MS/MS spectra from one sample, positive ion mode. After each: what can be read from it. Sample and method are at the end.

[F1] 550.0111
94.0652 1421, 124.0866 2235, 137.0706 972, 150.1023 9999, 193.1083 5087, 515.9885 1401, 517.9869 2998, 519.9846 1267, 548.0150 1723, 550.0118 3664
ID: Small ions: 150.1023 C8H12N3+, 124.0866 C6H10N3+, 94.0652 C6H8N+. It comes off at 5.2 min.

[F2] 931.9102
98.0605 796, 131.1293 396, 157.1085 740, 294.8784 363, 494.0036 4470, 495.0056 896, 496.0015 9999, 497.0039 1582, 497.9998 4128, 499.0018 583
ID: Small ions: 157.1085 C6H13N4O+, 98.0605 C5H8NO+. It comes off at 5.7 min.

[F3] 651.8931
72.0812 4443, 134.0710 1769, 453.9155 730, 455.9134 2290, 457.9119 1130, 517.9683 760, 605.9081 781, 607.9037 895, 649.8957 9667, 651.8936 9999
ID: Reads as inorganic or metal-containing ion. It comes off at 5.3 min.

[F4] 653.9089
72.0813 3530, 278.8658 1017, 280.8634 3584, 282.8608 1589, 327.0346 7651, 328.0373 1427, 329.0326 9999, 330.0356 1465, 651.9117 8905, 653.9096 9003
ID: Small ions: 72.0813 C4H10N+. It comes off at 5.9 min.

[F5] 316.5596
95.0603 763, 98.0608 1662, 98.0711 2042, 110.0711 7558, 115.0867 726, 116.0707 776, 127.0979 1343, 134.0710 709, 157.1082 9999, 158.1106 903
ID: Small ions: 116.0707 C5H10NO2+, 115.0867 C5H11N2O+, 110.0711 C5H8N3+, 98.0711 C4H8N3+, 98.0608 C5H8NO+, 95.0603 C5H7N2+. Often a marker: 110.0711 (histidine immonium); isomers are possible. It comes off at 5.4 min.

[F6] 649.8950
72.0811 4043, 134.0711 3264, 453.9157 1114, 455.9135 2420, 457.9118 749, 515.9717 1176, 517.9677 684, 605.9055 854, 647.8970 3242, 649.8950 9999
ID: Reads as inorganic or metal-containing ion. It comes off at 5.3 min.

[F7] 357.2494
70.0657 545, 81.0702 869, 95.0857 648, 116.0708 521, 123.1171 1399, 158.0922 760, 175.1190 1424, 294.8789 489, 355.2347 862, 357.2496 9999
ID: Small ions: 158.0922 C6H12N3O2+, 123.1171 C9H15+, 116.0708 C5H10NO2+, 95.0857 C7H11+, 81.0702 C6H9+, 70.0657 C4H8N+. Often a marker: 70.0657 (proline immonium); isomers are possible. Formula candidates: C17H33N4O4+, score 0.26. It comes off at 5.2 min.

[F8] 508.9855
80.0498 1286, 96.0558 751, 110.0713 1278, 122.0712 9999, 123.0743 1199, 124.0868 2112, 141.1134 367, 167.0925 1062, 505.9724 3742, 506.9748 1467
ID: Small ions: 124.0868 C6H10N3+, 122.0712 C6H8N3+, 110.0713 C5H8N3+, 96.0558 C4H6N3+, 80.0498 C5H6N+. It comes off at 5.8 min.

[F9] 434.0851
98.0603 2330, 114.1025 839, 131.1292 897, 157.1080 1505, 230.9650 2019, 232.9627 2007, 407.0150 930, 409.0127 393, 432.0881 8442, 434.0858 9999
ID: Small ions: 157.1080 C6H13N4O+, 131.1292 C5H15N4+, 114.1025 C5H12N3+, 98.0603 C5H8NO+. It comes off at 5.6 min.

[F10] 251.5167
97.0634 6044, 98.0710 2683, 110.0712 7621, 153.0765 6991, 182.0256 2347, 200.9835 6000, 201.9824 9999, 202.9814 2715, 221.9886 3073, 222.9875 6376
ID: No annotation. It comes off at 5.1 min.

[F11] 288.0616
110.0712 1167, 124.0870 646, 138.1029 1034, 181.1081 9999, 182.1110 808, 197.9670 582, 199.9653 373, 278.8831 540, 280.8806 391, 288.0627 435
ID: Not annotated. It comes off at 5.3 min.

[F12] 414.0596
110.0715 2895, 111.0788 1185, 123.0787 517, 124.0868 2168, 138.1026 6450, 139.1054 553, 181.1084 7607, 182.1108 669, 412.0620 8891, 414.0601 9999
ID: Small ions: 138.1026 C7H12N3+, 124.0868 C6H10N3+, 110.0715 C5H8N3+. Often a marker: 110.0715 (histidine immonium); isomers are possible. It comes off at 5.7 min.

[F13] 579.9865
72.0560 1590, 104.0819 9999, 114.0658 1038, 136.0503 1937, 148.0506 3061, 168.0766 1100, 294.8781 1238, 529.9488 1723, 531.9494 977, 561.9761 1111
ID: Neutral losses: H2O to 561.9761. Small ions: 168.0766 C7H10N3O2+, 114.0658 C4H8N3O+, 104.0819 C3H10N3O+, 72.0560 C2H6N3+. It comes off at 5.8 min.

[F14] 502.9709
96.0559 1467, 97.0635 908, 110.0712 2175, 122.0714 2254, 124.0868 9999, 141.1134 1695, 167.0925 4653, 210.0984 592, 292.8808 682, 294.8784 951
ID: Small ions: 141.1134 C6H13N4+, 124.0868 C6H10N3+, 122.0714 C6H8N3+, 110.0712 C5H8N3+, 96.0559 C4H6N3+. Often a marker: 110.0712 (histidine immonium); isomers are possible. It comes off at 5.7 min.

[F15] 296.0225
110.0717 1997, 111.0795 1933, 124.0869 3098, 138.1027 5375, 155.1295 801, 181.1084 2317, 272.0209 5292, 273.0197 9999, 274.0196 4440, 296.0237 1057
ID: Unknown. It comes off at 5.0 min.

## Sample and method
Source: Aplysina (sponge)
Setting: Florida Keys
Method: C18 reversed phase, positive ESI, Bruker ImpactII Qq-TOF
Material: frozen sponge tissue
Extract: dichloromethane-methanol (1:1)
Project: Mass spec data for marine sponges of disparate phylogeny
